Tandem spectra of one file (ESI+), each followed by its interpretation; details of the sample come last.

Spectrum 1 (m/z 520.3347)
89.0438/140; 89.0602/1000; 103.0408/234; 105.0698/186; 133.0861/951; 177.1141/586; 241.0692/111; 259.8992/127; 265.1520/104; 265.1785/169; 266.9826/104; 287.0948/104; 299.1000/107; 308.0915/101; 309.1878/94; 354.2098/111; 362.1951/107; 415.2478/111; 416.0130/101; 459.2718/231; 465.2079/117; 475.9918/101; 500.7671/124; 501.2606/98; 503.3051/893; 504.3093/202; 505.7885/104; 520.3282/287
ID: Tentative composition C22H50NO12+. Class: Organooxygen compounds. (p = 0.83). Retention time: 1.4 min.
Peak assignments: 520.3282 precursor | 503.3051 C22H47O12+ loss of NH3 | 265.1785 C16H25O3+ | 241.0692 C11H13O6+ | 177.1141 C11H15NO+• | 133.0861 C6H13O3+ | 105.0698 C8H9+ | 89.0602 C4H9O2+

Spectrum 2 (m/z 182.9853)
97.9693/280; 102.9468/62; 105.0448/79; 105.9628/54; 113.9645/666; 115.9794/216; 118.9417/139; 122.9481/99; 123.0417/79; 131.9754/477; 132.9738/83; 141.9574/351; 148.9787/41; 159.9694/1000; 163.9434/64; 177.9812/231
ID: Likely inorganic or metal-containing ion. (p = 0.80). Retention time: 1.3 min.

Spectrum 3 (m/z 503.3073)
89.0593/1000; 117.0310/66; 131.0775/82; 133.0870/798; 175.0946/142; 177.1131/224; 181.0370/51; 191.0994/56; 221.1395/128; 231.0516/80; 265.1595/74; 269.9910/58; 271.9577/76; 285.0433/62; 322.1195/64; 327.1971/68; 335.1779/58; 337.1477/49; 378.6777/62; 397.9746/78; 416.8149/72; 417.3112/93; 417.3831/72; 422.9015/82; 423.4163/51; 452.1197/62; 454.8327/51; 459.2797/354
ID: [M+H]+ of C22H46O12, probably undecaethylene glycol, OCCOCCOCCOCCOCCOCCOCCOCCOCCOCCOCCO. (p = 0.83). Retention time: 1.4 min.
Peak assignments: 459.2797 C20H43O11+ loss of C2H4O | 265.1595 C19H21O+ | 221.1395 C10H21O5+ (piece *CCOCCOCCOCCOCCO) | 177.1131 C8H17O4+ (piece *CCOCCOCCOCCO) | 89.0593 C4H9O2+ (piece *CCOCCO)
Possible structures for C22H46O12 [M+H]+ (probability): 83% undecaethylene glycol, OCCOCCOCCOCCOCCOCCOCCOCCOCCOCCOCCO | 17% something else

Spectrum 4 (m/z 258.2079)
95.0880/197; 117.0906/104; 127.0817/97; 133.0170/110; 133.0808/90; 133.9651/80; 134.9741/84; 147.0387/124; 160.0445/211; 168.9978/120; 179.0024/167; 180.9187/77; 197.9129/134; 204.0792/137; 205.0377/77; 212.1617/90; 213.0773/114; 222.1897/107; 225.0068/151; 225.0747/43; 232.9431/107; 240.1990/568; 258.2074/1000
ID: Tentative composition C14H28NO3+. This scan alone may not settle the call. Retention time: 1.4 min.

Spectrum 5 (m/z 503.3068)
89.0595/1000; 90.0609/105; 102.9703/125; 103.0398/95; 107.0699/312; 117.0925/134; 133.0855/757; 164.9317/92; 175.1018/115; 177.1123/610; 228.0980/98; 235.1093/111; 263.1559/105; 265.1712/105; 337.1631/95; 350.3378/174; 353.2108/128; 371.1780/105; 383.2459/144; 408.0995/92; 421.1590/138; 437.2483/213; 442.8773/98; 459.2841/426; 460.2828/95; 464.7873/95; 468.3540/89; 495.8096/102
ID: [M+H]+ of C22H46O12, probably undecaethylene glycol, OCCOCCOCCOCCOCCOCCOCCOCCOCCOCCOCCO. (p = 0.83). Retention time: 1.4 min.
Peak assignments: 177.1123 C8H17O4+ (piece *CCOCCOCCOCCO) | 133.0855 C6H13O3+ (piece *CCOCCOCCO) | 107.0699 C4H11O3+ (piece *OCCOCCO) | 103.0398 C4H7O3+ | 89.0595 C4H9O2+ (piece *CCOCCO)
Possible structures for C22H46O12 [M+H]+ (probability): 83% undecaethylene glycol, OCCOCCOCCOCCOCCOCCOCCOCCOCCOCCOCCO | 17% something else

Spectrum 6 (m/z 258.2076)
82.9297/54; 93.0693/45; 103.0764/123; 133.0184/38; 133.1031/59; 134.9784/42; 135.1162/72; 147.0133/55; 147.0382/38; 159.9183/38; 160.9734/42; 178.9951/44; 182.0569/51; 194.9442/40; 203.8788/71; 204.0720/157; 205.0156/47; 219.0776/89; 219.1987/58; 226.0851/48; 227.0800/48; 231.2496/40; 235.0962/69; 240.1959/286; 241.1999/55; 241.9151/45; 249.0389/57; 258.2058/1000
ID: Tentative composition C14H28NO3+. Retention time: 1.4 min.

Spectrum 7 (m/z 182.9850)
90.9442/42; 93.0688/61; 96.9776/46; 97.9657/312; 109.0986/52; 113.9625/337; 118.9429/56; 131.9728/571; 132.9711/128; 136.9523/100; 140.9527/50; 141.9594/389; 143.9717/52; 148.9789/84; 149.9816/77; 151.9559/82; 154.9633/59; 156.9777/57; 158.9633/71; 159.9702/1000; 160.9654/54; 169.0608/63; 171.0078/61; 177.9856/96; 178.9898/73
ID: Likely inorganic or metal-containing ion. (p = 0.80). Retention time: 1.3 min.

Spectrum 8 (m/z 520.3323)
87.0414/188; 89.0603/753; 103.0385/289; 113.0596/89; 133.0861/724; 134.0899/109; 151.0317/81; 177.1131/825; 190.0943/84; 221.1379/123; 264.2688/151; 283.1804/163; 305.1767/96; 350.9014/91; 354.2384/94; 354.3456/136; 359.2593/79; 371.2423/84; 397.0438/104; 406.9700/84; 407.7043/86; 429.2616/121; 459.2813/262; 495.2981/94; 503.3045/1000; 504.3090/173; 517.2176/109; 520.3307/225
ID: [M+NH4]+ of C22H46O12, probably undecaethylene glycol, OCCOCCOCCOCCOCCOCCOCCOCCOCCOCCOCCO. (p = 0.83). Retention time: 1.4 min.
Peak assignments: 520.3307 precursor | 503.3045 C22H47O12+ loss of NH3 | 459.2813 C20H43O11+ (piece *OCCOCCOCCOCCOCCOCCOCCOCCOCCOCCO) | 371.2423 C20H35O6+ loss of C2H15NO6 | 264.2688 C18H34N+ | 221.1379 C10H21O5+ (piece *CCOCCOCCOCCOCCO) | 177.1131 C8H17O4+ (piece *CCOCCOCCOCCO) | 133.0861 C6H13O3+ (piece *CCOCCOCCO) | 113.0596 C6H9O2+ | 103.0385 C4H7O3+ | 89.0603 C4H9O2+ (piece *CCOCCO)
Possible structures for C22H46O12 [M+NH4]+ (probability): 83% undecaethylene glycol, OCCOCCOCCOCCOCCOCCOCCOCCOCCOCCOCCO | 17% something else

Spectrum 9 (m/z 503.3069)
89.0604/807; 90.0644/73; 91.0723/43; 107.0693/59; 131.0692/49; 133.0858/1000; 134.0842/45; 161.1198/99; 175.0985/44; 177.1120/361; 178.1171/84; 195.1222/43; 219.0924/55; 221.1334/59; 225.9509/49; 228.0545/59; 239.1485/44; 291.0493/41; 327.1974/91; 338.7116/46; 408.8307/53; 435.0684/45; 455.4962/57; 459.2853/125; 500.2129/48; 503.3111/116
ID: [M+H]+ of C22H46O12, probably undecaethylene glycol, OCCOCCOCCOCCOCCOCCOCCOCCOCCOCCOCCO. Class: Organooxygen compounds. This scan alone may not settle the call. (p = 0.78). Retention time: 1.4 min.
Peak assignments: 503.3111 precursor | 239.1485 C10H23O6+ (piece *OCCOCCOCCOCCOCCO) | 221.1334 C17H17+ | 195.1222 C8H19O5+ (piece *OCCOCCOCCOCCO) | 177.1120 C8H17O4+ (piece *CCOCCOCCOCCO) | 133.0858 C6H13O3+ (piece *CCOCCOCCO) | 131.0692 C6H11O3+ | 107.0693 C4H11O3+ (piece *OCCOCCO) | 89.0604 C4H9O2+ (piece *CCOCCO)
Possible structures for C22H46O12 [M+H]+ (probability): 78% undecaethylene glycol, OCCOCCOCCOCCOCCOCCOCCOCCOCCOCCOCCO | 22% something else

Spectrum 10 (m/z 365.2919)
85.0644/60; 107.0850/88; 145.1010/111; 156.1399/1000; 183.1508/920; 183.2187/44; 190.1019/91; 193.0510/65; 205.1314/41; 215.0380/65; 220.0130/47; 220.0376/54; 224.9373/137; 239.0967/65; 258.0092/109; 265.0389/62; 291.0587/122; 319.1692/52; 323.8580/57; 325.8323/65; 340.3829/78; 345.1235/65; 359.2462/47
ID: Composition C20H37N4O2+; not identified further. This scan alone may not settle the call. Some main peaks are unassigned, so the spectrum may be mixed. Retention time: 1.6 min.

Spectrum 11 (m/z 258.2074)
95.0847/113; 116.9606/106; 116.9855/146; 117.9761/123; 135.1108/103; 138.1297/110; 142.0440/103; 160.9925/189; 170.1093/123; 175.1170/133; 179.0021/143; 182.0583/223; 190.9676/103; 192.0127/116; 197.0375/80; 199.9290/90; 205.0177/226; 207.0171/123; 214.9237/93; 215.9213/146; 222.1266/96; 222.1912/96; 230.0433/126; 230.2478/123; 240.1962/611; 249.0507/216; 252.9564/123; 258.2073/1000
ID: Tentative composition C14H28NO3+. Some main peaks are unassigned, so the spectrum may be mixed. Retention time: 1.5 min.

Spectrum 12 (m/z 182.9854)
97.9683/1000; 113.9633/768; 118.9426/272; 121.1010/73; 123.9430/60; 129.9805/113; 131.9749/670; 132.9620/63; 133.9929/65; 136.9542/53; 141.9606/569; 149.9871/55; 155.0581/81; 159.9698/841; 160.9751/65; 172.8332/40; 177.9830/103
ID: Likely inorganic or metal-containing ion. (p = 0.80). Retention time: 1.3 min.

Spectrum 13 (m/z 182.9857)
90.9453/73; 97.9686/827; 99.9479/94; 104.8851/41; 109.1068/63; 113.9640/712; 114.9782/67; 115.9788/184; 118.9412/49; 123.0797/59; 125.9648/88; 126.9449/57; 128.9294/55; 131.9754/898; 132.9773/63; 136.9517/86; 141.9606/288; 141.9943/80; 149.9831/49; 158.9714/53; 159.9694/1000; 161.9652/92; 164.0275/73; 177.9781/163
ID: Likely inorganic or metal-containing ion. (p = 0.80). Retention time: 1.3 min.

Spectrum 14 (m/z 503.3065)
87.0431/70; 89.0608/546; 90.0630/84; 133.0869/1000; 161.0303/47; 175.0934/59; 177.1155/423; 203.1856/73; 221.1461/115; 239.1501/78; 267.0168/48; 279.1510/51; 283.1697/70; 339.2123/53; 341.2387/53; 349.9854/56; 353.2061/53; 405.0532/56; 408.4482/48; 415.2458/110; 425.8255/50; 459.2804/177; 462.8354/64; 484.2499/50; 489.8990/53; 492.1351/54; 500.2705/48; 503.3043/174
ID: [M+H]+ of C22H46O12, probably undecaethylene glycol, OCCOCCOCCOCCOCCOCCOCCOCCOCCOCCOCCO. Retention time: 1.4 min.

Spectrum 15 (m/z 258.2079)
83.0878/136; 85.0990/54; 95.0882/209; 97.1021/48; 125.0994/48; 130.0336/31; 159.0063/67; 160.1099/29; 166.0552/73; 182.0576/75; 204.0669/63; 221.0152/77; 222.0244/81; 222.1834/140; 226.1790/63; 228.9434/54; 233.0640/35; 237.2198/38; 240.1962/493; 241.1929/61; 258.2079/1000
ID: Tentative composition C14H28NO3+. This scan alone may not settle the call. Retention time: 1.5 min.

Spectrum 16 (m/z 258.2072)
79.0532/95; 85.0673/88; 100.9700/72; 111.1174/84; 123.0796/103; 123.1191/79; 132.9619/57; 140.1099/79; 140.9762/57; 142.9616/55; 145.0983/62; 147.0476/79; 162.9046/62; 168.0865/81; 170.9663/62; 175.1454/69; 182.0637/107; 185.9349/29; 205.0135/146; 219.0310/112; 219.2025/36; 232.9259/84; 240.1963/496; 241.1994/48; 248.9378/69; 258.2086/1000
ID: Neutral losses: H2O to 240.1963. Candidate ion formulas, none certain: C14H28NO3+ (26% of fragment height). Top candidate: [M+H]+ of C14H27NO3. Under C14H28NO3+: fragment formulas: 240.1963 C14H26NO2+, 123.0796 C8H11O+, 111.1174 C8H15+, 79.0532 C6H7+. Retention time: 1.5 min.

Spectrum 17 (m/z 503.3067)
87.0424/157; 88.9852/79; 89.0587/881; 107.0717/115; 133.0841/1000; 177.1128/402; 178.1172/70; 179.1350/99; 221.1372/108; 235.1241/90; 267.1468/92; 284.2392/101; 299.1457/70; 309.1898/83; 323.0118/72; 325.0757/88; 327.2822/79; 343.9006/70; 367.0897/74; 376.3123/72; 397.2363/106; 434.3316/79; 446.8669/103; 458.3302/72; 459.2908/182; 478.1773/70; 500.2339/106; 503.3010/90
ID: Composition C22H47O12+; not identified further. This scan alone may not settle the call. Some main peaks are unassigned, so the spectrum may be mixed. Retention time: 1.3 min.

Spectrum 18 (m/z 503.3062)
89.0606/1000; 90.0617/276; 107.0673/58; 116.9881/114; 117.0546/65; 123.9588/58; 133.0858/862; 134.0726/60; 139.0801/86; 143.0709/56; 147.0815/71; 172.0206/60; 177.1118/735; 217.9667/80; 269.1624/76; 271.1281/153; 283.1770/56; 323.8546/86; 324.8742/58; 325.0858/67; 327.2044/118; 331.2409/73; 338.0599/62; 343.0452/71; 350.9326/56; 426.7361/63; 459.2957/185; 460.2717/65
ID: [M+H]+ of C22H46O12, probably undecaethylene glycol, OCCOCCOCCOCCOCCOCCOCCOCCOCCOCCOCCO. Class: Organooxygen compounds. (p = 0.83). Retention time: 1.3 min.
Peak assignments: 177.1118 C8H17O4+ (piece *CCOCCOCCOCCO) | 143.0709 C7H11O3+ | 133.0858 C6H13O3+ (piece *CCOCCOCCO) | 117.0546 C5H9O3+ | 89.0606 C4H9O2+ (piece *CCOCCO)
Possible structures for C22H46O12 [M+H]+ (probability): 83% undecaethylene glycol, OCCOCCOCCOCCOCCOCCOCCOCCOCCOCCOCCO | 17% something else

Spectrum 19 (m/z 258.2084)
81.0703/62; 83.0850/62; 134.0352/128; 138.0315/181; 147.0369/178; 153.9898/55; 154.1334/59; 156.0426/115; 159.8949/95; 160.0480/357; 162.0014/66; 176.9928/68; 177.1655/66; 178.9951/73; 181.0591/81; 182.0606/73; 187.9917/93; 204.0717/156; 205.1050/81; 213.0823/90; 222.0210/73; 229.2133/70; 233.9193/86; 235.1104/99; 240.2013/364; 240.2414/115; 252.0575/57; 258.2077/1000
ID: By mass alone: 81.0703 C6H9+. Retention time: 1.4 min.

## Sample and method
Organism or sample type: Homo sapiens
Instrument: maXis
Material: feces (swab extract)
Extract: 90% ethanol
Method: RP C18 LC-MS/MS positive, maXis qTOF
Data set: AMG 500 antibiotics 09222016
